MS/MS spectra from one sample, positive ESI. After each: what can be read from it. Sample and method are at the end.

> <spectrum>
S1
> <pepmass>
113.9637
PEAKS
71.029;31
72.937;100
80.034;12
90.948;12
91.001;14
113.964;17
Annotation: Likely iron adduct ion: FeC2H4NO+. tR 760 s.

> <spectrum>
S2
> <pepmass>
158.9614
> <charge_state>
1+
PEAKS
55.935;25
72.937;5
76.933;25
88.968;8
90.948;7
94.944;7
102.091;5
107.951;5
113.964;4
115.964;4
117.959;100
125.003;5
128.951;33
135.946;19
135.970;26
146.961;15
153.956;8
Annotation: Likely inorganic or metal-containing ion. tR 762 s.

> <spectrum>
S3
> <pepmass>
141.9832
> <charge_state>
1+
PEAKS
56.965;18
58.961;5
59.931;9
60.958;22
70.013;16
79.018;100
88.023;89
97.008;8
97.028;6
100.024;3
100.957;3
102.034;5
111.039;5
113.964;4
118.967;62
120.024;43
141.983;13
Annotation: Likely inorganic or metal-containing ion. This scan alone may not settle the call. tR 757 s.

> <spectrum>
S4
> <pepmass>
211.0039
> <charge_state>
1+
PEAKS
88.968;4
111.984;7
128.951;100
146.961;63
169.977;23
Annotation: Likely inorganic or metal-containing ion. tR 756 s.

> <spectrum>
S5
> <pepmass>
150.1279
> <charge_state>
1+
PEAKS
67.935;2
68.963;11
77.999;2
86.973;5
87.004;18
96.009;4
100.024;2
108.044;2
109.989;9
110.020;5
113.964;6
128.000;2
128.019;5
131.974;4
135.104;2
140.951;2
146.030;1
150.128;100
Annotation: Tentative composition C10H16N+. This spectrum alone may not be enough to confirm it. tR 756 s.

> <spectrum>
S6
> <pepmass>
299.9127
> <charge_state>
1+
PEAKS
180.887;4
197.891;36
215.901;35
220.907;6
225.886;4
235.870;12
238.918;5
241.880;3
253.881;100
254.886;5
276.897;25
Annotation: Likely inorganic or metal-containing ion. tR 759 s.

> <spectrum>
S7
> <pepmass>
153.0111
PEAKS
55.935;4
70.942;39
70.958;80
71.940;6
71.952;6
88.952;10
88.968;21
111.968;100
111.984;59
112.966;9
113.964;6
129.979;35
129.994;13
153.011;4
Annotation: Likely inorganic or metal-containing ion. tR 761 s.

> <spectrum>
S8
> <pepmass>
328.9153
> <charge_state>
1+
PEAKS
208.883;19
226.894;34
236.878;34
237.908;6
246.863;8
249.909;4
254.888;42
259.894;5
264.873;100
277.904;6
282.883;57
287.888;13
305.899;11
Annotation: Likely inorganic or metal-containing ion. tR 760 s.

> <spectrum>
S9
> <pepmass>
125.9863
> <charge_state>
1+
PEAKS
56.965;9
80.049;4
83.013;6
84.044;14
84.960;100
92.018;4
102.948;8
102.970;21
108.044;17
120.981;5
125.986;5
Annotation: Likely calcium adduct ion: CaC3H4NO2+. tR 761 s.

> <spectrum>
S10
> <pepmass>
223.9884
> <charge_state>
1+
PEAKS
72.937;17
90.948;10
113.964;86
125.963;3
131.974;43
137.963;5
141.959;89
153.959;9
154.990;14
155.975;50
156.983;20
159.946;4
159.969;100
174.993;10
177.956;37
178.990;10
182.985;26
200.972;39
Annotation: Likely inorganic or metal-containing ion. tR 760 s.

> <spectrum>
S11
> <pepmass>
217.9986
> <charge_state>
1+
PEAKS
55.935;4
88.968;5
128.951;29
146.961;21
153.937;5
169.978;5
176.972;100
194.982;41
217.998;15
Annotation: Likely inorganic or metal-containing ion. tR 760 s.

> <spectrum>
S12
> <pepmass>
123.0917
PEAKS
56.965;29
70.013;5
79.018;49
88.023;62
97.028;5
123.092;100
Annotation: Tentative composition C7H11N2+. This spectrum alone may not be enough to confirm it. tR 759 s.

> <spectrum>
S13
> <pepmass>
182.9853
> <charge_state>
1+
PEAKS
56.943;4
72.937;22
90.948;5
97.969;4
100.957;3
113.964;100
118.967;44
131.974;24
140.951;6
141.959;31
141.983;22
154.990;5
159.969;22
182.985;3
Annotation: Likely inorganic or metal-containing ion. tR 762 s.

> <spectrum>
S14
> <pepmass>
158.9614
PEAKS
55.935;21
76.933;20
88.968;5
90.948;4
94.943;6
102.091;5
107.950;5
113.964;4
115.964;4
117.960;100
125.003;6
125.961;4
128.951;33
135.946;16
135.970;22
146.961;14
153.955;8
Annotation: Likely inorganic or metal-containing ion. tR 756 s.

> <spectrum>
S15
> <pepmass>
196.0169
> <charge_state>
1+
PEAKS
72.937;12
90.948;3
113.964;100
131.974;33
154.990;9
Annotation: Likely inorganic or metal-containing ion. tR 759 s.

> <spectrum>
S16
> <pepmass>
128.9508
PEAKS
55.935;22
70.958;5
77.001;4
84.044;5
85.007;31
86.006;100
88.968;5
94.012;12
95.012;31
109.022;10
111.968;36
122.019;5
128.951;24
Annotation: Likely inorganic or metal-containing ion. This scan alone may not settle the call. tR 760 s.

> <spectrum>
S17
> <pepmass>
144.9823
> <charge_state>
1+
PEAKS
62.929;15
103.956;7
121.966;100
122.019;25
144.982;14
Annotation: Likely inorganic or metal-containing ion. tR 757 s.

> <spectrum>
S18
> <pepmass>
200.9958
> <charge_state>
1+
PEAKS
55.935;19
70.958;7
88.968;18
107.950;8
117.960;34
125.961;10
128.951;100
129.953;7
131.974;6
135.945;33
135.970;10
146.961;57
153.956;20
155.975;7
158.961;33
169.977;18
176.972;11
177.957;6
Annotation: Likely inorganic or metal-containing ion. tR 757 s.

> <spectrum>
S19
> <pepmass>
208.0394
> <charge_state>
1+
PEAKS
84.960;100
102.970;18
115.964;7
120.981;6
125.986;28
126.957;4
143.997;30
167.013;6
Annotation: Likely calcium adduct ion: CaC7H10N3O2+. tR 760 s.

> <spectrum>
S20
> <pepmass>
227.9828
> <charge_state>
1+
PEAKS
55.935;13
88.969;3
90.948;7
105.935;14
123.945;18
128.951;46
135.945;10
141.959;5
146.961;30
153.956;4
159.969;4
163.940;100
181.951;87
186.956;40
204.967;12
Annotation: Likely inorganic or metal-containing ion. tR 760 s.

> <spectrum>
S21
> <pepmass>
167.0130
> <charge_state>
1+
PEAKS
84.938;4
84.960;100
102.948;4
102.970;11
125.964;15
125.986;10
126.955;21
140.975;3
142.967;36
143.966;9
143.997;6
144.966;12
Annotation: Likely inorganic or metal-containing ion. tR 761 s.

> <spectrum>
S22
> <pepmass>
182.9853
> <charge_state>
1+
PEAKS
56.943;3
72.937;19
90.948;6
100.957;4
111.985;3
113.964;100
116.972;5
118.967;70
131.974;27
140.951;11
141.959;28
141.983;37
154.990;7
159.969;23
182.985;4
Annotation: Likely inorganic or metal-containing ion. tR 756 s.

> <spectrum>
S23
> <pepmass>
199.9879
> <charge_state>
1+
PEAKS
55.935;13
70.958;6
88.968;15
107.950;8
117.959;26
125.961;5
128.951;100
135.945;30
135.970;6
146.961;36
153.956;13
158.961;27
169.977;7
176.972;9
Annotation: Likely inorganic or metal-containing ion. tR 758 s.

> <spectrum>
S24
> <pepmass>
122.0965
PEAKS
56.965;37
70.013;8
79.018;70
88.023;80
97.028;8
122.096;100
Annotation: Tentative composition C8H12N+. This spectrum alone may not be enough to confirm it. Some main peaks are unassigned, so the spectrum may be mixed. tR 759 s.

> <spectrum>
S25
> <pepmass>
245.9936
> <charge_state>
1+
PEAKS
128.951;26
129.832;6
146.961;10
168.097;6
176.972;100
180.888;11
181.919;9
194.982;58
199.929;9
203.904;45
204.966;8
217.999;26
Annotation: Likely inorganic or metal-containing ion. tR 759 s.

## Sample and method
Species named by the depositors: Mammalia
Mass spectrometer: Q Exactive
Study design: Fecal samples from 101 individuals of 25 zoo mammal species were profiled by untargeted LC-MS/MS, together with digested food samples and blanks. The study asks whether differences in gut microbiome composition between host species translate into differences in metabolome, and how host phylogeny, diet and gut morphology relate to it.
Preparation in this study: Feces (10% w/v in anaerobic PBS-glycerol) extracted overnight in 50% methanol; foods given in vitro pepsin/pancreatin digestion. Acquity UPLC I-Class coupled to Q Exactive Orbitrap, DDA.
Method: LC-MS/MS, Q Exactive, DDA
Material: in vitro digested food
Extract: 50% methanol
Study: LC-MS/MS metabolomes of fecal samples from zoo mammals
Keywords: Feces
